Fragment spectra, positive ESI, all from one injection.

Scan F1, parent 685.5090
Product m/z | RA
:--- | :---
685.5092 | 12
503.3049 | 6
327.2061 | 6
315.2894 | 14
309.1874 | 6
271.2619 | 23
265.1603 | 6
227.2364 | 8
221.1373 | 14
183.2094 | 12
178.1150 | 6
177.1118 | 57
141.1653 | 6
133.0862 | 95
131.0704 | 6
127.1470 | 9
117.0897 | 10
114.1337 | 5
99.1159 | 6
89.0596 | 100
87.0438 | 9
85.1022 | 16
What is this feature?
[M+H]+ of C35H72O12; a weak lead is CCCCCCCCCCCCCOCCOCCOCCOCCOCCOCCOCCOCCOCCOCCOCCO or something close to it. Class: Organooxygen compounds. Estimated probability 0.51. RT 286 s.
Structure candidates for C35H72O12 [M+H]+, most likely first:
- CCCCCCCCCCCCCOCCOCCOCCOCCOCCOCCOCCOCCOCCOCCOCCO, p=37%
- CC(C)CCCCCCCCCCOCCOCCOCCOCCOCCOCCOCCOCCOCCOCCOCCO, p=4%
- something else, p=59%
Fragment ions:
- 87.0438: C4H7O2+
- 89.0596: C4H9O2+
- 99.1159: C7H15+
- 131.0704: C6H11O3+
- 133.0862: C6H13O3+
- 177.1118: C8H17O4+
- 221.1373: C10H21O5+
- 227.2364: C15H31O+
- 271.2619: C17H35O2+
- 315.2894: C19H39O3+
- 503.3049: C22H47O12+
- 685.5092: precursor

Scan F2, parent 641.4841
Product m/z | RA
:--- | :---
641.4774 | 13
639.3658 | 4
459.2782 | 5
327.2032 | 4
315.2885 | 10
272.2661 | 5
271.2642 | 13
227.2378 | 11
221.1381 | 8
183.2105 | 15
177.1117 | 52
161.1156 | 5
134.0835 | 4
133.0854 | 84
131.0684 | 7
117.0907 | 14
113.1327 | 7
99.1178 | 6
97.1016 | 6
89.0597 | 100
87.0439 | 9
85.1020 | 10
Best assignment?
[M+H]+ of C33H68O11; a weak lead is C13-Alcohol-10-ethoxylate, CCCCCCCCCCCCCOCCOCCOCCOCCOCCOCCOCCOCCOCCOCCO or something close to it. Class: Organooxygen compounds. Estimated probability 0.51. RT 288 s.
Structure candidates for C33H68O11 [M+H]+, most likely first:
- C13-Alcohol-10-ethoxylate, CCCCCCCCCCCCCOCCOCCOCCOCCOCCOCCOCCOCCOCCOCCO, p=34%
- CC(C)CCCCCCCCCCOCCOCCOCCOCCOCCOCCOCCOCCOCCOCCO, p=3%
- something else, p=63%
Fragment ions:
- 85.1020: C6H13+
- 87.0439: C4H7O2+
- 89.0597: C4H9O2+
- 97.1016: C7H13+
- 113.1327: C8H17+
- 117.0907: C6H13O2+
- 133.0854: C6H13O3+
- 177.1117: C8H17O4+
- 183.2105: C13H27+
- 221.1381: C10H21O5+
- 227.2378: C15H31O+
- 271.2642: C17H35O2+
- 315.2885: C19H39O3+
- 459.2782: C20H43O11+
- 641.4774: precursor

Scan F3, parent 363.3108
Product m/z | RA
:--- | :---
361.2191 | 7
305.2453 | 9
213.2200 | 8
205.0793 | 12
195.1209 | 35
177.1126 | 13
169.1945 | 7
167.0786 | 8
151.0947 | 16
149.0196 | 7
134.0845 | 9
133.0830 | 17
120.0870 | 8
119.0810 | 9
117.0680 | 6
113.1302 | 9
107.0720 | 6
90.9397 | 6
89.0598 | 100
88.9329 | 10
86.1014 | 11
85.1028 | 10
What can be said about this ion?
[M+H]+ of C20H42O5; a weak lead is 3,6,9,12-Tetraoxatetracosan-1-ol, CCCCCCCCCCCCOCCOCCOCCOCCO or something close to it. Class: Organooxygen compounds. A better scan would help confirm this. Estimated probability 0.55. RT 290 s.
Structure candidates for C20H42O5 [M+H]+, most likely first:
- 3,6,9,12-Tetraoxatetracosan-1-ol, CCCCCCCCCCCCOCCOCCOCCOCCO, p=27%
- 2-[2-[2-[2-(3-methylundecoxy)ethoxy]ethoxy]ethoxy]ethanol, CCCCCCCCC(C)CCOCCOCCOCCOCCO, p=3%
- something else, p=70%
Fragment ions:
- 169.1945: C12H25+
- 213.2200: C14H29O+

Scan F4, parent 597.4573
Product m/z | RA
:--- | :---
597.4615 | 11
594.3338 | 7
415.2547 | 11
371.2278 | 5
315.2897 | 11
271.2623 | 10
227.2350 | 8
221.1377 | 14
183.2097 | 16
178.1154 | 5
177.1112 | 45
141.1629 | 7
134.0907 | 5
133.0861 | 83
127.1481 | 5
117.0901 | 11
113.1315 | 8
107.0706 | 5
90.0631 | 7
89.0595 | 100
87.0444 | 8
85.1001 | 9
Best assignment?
C31H65O10+; most likely C31H64O10 as [M+H]+. No structure assigned. Class: Organooxygen compounds. Estimated probability 0.82. RT 290 s.
Structure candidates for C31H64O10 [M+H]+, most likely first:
- CCCCCCCCCCCCCOCCOCCOCCOCCOCCOCCOCCOCCOCCO, p=35%
- CCCCCCCCCCC(C)COCCOCCOCCOCCOCCOCCOCCOCCOCCO, p=4%
- CC(C)CCCCCCCCCCOCCOCCOCCOCCOCCOCCOCCOCCOCCO, p=4%
- CCCCCCCC(CCCCC)OCCOCCOCCOCCOCCOCCOCCOCCOCCO, p=3%
- something else, p=54%
Fragment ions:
- 87.0444: C4H7O2+
- 89.0595: C4H9O2+
- 107.0706: C4H11O3+
- 113.1315: C8H17+
- 117.0901: C6H13O2+
- 127.1481: C9H19+
- 133.0861: C6H13O3+
- 141.1629: C10H21+
- 177.1112: C8H17O4+
- 183.2097: C13H27+
- 221.1377: C10H21O5+
- 271.2623: C17H35O2+
- 315.2897: C19H39O3+
- 371.2278: C16H35O9+
- 415.2547: C18H39O10+
- 597.4615: precursor

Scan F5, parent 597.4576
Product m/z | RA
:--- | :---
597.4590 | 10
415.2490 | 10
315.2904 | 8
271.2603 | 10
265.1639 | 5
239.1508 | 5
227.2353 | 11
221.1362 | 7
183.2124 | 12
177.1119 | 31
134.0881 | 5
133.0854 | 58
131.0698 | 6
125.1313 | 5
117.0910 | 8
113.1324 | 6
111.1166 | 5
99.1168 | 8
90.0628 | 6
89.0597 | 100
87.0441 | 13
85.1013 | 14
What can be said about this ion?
C31H65O10+; most likely C31H64O10 as [M+H]+. No structure assigned. Class: Organooxygen compounds. Estimated probability 0.82. RT 291 s.
Structure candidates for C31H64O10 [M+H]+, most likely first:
- CCCCCCCCCCCCCOCCOCCOCCOCCOCCOCCOCCOCCOCCO, p=35%
- CCCCCCCCCCC(C)COCCOCCOCCOCCOCCOCCOCCOCCOCCO, p=4%
- CC(C)CCCCCCCCCCOCCOCCOCCOCCOCCOCCOCCOCCOCCO, p=4%
- CCCCCCCC(CCCCC)OCCOCCOCCOCCOCCOCCOCCOCCOCCO, p=3%
- something else, p=54%
Fragment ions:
- 85.1013: C6H13+
- 87.0441: C4H7O2+
- 89.0597: C4H9O2+
- 99.1168: C7H15+
- 111.1166: C8H15+
- 113.1324: C8H17+
- 117.0910: C6H13O2+
- 131.0698: C6H11O3+
- 133.0854: C6H13O3+
- 177.1119: C8H17O4+
- 265.1639: C12H25O6+
- 315.2904: C19H39O3+
- 597.4590: precursor

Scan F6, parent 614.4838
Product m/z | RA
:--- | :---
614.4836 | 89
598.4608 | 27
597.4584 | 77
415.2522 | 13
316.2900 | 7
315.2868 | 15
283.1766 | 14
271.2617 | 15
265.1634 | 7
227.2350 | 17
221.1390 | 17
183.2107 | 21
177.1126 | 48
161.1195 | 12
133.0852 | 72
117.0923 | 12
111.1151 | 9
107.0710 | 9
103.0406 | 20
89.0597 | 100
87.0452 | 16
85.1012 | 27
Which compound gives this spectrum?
[M+NH4]+ of C31H64O10; a weak lead is CCCCCCCCCCCCCOCCOCCOCCOCCOCCOCCOCCOCCOCCO or something close to it. Class: Organooxygen compounds. Estimated probability 0.51. RT 292 s.
Structure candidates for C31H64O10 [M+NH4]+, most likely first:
- CCCCCCCCCCCCCOCCOCCOCCOCCOCCOCCOCCOCCOCCO, p=37%
- CC(C)CCCCCCCCCCOCCOCCOCCOCCOCCOCCOCCOCCOCCO, p=6%
- CCCCCCCCCCC(C)COCCOCCOCCOCCOCCOCCOCCOCCOCCO, p=4%
- something else, p=53%
Fragment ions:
- 85.1012: C6H13+
- 89.0597: C4H9O2+
- 107.0710: C4H11O3+
- 133.0852: C6H13O3+
- 161.1195: C11H15N+•
- 177.1126: C8H17O4+
- 183.2107: C13H27+
- 221.1390: C10H21O5+
- 265.1634: C12H25O6+
- 271.2617: C17H35O2+
- 283.1766: C12H27O7+
- 415.2522: C18H39O10+
- 597.4584: C31H65O10+ loss of NH3
- 614.4836: precursor

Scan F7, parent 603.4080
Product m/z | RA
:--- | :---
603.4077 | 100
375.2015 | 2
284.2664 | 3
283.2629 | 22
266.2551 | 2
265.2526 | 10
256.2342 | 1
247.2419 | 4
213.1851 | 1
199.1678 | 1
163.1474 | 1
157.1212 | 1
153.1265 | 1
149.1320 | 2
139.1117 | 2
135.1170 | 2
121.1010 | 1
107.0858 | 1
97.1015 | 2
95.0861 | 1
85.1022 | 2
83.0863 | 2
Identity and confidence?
Fragments with one fitting formula: 163.1474 C12H19+, 149.1320 C11H17+, 135.1170 C10H15+, 121.1010 C9H13+, 107.0858 C8H11+, 97.1015 C7H13+, 83.0863 C6H11+. Tentative formulas, best first: C32H59O10+, score 0.28. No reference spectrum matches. RT 295 s.

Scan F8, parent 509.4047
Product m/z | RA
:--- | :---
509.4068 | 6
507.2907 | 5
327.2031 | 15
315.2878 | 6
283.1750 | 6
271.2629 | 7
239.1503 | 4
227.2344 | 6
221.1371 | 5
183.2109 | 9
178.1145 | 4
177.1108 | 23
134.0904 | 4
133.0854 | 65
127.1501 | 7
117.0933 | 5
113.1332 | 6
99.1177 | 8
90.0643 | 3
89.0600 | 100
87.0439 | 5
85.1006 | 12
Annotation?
C27H57O8+; most likely C27H56O8 as [M+H]+. No structure assigned. Estimated probability 0.87. RT 297 s.
Structure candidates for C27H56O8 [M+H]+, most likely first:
- CCCCCCCCCCCCCOCCOCCOCCOCCOCCOCCOCCO, p=27%
- CC(C)CCCCCCCCCCOCCOCCOCCOCCOCCOCCOCCO, p=11%
- something else, p=62%
Fragment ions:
- 85.1006: C6H13+
- 87.0439: C4H7O2+
- 99.1177: C7H15+
- 113.1332: C8H17+
- 183.2109: C13H27+
- 239.1503: C10H23O6+
- 271.2629: C17H35O2+
- 283.1750: C12H27O7+
- 315.2878: C19H39O3+
- 327.2031: C14H31O8+
- 509.4068: precursor

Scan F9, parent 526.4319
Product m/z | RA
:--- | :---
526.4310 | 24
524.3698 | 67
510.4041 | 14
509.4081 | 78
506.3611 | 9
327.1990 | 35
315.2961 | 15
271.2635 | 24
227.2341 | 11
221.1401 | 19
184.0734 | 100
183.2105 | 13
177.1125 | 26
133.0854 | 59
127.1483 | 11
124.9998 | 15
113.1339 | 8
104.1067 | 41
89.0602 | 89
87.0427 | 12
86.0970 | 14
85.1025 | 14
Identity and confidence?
Fragments with one fitting formula: 127.1483 C9H19+, 104.1067 C5H14NO+, 89.0602 C4H9O2+, 86.0970 C5H12N+. No confident formula. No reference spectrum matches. RT 299 s.

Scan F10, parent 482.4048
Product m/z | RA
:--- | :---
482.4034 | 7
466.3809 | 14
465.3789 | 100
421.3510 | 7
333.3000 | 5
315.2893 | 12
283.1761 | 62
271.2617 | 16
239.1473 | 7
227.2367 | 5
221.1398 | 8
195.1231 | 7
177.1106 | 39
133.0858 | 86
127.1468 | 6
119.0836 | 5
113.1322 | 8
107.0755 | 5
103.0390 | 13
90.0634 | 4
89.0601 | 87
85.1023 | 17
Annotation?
C25H56NO7+; most likely C25H52O7 as [M+NH4]+. No structure assigned. Class: Organooxygen compounds. Estimated probability 0.88. RT 301 s.
Structure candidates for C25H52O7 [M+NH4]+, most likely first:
- CCCCCCCCCCCCCOCCOCCOCCOCCOCCOCCO, p=33%
- CC(C)CCCCCCCCCCOCCOCCOCCOCCOCCOCCO, p=15%
- something else, p=52%
Fragment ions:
- 103.0390: C4H7O3+
- 113.1322: C8H17+
- 195.1231: C8H19O5+
- 227.2367: C15H31O+
- 283.1761: C12H27O7+
- 333.3000: C19H41O4+
- 421.3510: C23H49O6+ loss of C2H7NO
- 465.3789: C25H53O7+ loss of NH3
- 482.4034: precursor

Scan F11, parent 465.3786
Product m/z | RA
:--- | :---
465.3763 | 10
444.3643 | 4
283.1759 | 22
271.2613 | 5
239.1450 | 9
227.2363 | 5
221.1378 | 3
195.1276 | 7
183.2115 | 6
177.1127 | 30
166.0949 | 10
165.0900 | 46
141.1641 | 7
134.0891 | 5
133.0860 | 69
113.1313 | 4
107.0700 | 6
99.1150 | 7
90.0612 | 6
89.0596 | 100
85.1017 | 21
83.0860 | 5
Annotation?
[M+H]+ of C25H52O7; a weak lead is CCCCCCCCCCCCCOCCOCCOCCOCCOCCOCCO or something close to it. Class: Organooxygen compounds. Estimated probability 0.51. RT 301 s.
Structure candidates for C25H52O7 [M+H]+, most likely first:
- CCCCCCCCCCCCCOCCOCCOCCOCCOCCOCCO, p=38%
- CC(C)CCCCCCCCCCOCCOCCOCCOCCOCCOCCO, p=6%
- something else, p=56%
Fragment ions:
- 83.0860: C6H11+
- 85.1017: C6H13+
- 107.0700: C4H11O3+
- 141.1641: C10H21+
- 165.0900: C10H13O2+
- 183.2115: C13H27+
- 227.2363: C15H31O+
- 283.1759: C12H27O7+
- 465.3763: precursor

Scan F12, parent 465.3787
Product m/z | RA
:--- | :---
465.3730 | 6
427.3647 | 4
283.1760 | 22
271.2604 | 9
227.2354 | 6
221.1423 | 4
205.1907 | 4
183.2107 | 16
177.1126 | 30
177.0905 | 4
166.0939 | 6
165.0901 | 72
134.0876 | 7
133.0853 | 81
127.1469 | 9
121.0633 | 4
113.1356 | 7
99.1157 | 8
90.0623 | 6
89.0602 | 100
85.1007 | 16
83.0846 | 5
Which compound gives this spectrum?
[M+H]+ of C25H52O7; a weak lead is CCCCCCCCCCCCCOCCOCCOCCOCCOCCOCCO or something close to it. Class: Organooxygen compounds. Estimated probability 0.50. RT 302 s.
Structure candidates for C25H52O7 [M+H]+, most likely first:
- CCCCCCCCCCCCCOCCOCCOCCOCCOCCOCCO, p=38%
- CC(C)CCCCCCCCCCOCCOCCOCCOCCOCCOCCO, p=6%
- something else, p=56%
Fragment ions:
- 83.0846: C6H11+
- 85.1007: C6H13+
- 165.0901: C10H13O2+
- 177.0905: C11H13O2+
- 183.2107: C13H27+
- 283.1760: C12H27O7+
- 465.3730: precursor

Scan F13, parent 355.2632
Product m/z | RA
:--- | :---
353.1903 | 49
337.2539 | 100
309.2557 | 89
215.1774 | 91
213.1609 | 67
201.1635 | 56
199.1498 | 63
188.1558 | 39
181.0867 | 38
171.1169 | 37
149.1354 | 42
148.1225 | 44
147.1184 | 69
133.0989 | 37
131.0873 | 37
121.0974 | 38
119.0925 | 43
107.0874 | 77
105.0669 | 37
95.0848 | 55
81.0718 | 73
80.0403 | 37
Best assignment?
Losses from the precursor: H2O to 337.2539. Fragments with one fitting formula: 171.1169 C13H15+, 95.0848 C7H11+. No confident formula. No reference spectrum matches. RT 306 s.

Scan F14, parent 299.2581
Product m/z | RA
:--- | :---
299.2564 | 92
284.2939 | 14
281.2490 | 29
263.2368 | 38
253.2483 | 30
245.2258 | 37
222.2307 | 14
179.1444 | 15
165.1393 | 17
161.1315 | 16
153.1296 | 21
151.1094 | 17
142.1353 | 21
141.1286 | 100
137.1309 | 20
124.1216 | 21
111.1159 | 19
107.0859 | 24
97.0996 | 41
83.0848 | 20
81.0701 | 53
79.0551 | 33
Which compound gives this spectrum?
The ion is C18H35O3+. RT 308 s.

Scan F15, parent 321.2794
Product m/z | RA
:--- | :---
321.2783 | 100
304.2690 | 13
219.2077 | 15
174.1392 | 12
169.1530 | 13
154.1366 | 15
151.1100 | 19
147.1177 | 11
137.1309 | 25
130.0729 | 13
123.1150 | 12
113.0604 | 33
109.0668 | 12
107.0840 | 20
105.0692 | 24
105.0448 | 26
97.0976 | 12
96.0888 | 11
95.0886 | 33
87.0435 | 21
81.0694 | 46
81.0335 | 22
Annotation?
The ion is C21H37O2+. RT 314 s.

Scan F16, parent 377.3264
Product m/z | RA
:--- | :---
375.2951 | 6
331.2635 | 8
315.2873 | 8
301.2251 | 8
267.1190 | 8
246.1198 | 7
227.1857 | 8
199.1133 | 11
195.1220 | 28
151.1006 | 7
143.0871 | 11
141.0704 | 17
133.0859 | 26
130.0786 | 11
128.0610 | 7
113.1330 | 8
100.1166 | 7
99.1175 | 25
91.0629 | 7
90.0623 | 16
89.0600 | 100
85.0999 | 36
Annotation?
C21H45O5+; most likely C21H44O5 as [M+H]+. No structure assigned. Class: Organooxygen compounds. Estimated probability 0.87. RT 314 s.
Structure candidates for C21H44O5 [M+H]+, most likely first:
- 2-[2-[2-(2-tridecoxyethoxy)ethoxy]ethoxy]ethanol, CCCCCCCCCCCCCOCCOCCOCCOCCO, p=30%
- 1-[2-[2-[2-(2-pentoxyethoxy)ethoxy]ethoxy]ethoxy]octane, CCCCCCCCOCCOCCOCCOCCOCCCCC, p=5%
- 1-[2-[2-[2-(2-hexoxyethoxy)ethoxy]ethoxy]ethoxy]heptane, CCCCCCCOCCOCCOCCOCCOCCCCCC, p=4%
- 2-[2-[2-(2-tridecan-7-yloxyethoxy)ethoxy]ethoxy]ethanol, CCCCCCC(CCCCCC)OCCOCCOCCOCCO, p=3%
- something else, p=58%
Fragment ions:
- 99.1175: C7H15+
- 113.1330: C8H17+
- 195.1220: C8H19O5+

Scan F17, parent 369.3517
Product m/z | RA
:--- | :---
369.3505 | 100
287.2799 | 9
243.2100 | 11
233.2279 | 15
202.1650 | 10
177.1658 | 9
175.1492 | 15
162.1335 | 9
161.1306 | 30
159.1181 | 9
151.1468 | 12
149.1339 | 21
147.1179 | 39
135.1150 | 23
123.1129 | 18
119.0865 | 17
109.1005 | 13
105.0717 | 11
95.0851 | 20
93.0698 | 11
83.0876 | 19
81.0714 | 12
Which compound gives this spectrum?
The ion is C27H45+. RT 314 s.

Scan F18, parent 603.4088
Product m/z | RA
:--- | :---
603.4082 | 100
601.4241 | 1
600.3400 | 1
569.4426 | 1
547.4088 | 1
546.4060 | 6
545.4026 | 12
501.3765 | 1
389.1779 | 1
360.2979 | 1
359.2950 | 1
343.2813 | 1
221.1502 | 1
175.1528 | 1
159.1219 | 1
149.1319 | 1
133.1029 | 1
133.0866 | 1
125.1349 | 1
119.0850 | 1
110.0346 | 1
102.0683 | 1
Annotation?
[M+Na]+ of C30H60O10; a weak lead is CCCCCCCCCCCCCC(=O)OCCOCCOCCOCCOCCOCCOCCOCCO or something close to it. Another ion of the same compound would help confirm this. Estimated probability 0.56. RT 315 s.
Fragment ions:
- 119.0850: C9H11+
- 133.0866: C6H13O3+
- 149.1319: C11H17+
- 221.1502: C12H22NaO2+
- 389.1779: C16H30NaO9+
- 603.4082: precursor

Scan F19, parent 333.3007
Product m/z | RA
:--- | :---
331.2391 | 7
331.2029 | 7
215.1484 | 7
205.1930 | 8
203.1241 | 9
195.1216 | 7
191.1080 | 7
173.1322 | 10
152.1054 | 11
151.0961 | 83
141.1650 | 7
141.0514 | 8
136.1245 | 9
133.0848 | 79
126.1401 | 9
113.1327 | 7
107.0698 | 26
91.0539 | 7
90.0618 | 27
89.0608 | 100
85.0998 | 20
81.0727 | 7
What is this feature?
The ion is C19H41O4+. A better scan would help confirm this. RT 318 s.

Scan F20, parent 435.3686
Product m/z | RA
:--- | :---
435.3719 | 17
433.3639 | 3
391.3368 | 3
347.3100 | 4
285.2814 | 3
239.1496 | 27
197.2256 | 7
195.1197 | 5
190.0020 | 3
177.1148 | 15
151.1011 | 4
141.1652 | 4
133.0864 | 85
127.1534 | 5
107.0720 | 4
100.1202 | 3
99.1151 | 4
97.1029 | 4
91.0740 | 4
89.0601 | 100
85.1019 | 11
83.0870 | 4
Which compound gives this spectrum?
C24H51O6+; most likely C24H50O6 as [M+H]+. No structure assigned. Class: Organooxygen compounds. A better scan would help confirm this. Estimated probability 0.92. RT 330 s.
Structure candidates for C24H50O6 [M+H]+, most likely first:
- CCCCCCCCCCCCCCOCCOCCOCCOCCOCCO, p=42%
- something else, p=58%
Fragment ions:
- 85.1019: C6H13+
- 197.2256: C14H29+
- 239.1496: C10H23O6+
- 435.3719: precursor

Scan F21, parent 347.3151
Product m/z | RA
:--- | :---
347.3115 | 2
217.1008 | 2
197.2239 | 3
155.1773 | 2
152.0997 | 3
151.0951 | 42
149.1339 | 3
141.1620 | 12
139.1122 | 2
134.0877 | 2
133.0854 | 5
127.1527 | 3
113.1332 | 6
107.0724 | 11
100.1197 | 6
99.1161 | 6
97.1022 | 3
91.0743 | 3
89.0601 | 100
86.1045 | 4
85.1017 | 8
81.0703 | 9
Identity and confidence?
[M+H]+ of C20H42O4; a weak lead is 2-[2-(2-tetradecoxyethoxy)ethoxy]ethanol, CCCCCCCCCCCCCCOCCOCCOCCO or something close to it. Class: Organooxygen compounds. A better scan would help confirm this. Estimated probability 0.67. RT 342 s.
Structure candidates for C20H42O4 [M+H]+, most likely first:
- 2-[2-(2-tetradecoxyethoxy)ethoxy]ethanol, CCCCCCCCCCCCCCOCCOCCOCCO, p=67%
- something else, p=33%
Fragment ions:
- 81.0703: C6H9+
- 85.1017: C6H13+
- 99.1161: C7H15+
- 113.1332: C8H17+
- 347.3115: precursor

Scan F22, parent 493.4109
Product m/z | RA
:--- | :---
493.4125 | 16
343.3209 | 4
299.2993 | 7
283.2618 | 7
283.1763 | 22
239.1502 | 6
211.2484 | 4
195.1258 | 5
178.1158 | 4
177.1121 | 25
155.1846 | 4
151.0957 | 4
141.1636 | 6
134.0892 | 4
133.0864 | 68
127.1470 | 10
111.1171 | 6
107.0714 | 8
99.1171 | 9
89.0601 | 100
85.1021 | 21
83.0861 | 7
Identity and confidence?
[M+H]+ of C27H56O7; a weak lead is CCCCCCCCCCCCCCCOCCOCCOCCOCCOCCOCCO or something close to it. Class: Organooxygen compounds. Estimated probability 0.53. RT 346 s.
Structure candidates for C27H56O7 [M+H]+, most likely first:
- CCCCCCCCCCCCCCCOCCOCCOCCOCCOCCOCCO, p=53%
- something else, p=47%
Fragment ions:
- 83.0861: C6H11+
- 85.1021: C6H13+
- 99.1171: C7H15+
- 111.1171: C8H15+
- 141.1636: C10H21+
- 239.1502: C10H23O6+
- 283.1763: C12H27O7+
- 343.3209: C21H43O3+
- 493.4125: precursor

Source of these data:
Organism or sample type: Homo sapiens
Acquired on: maXis
Run details: method: RP C18 LC-MS/MS positive, maXis qTOF; material: feces (swab extract); extract: 90% ethanol
Title: AMG 500 antibiotics 09222016
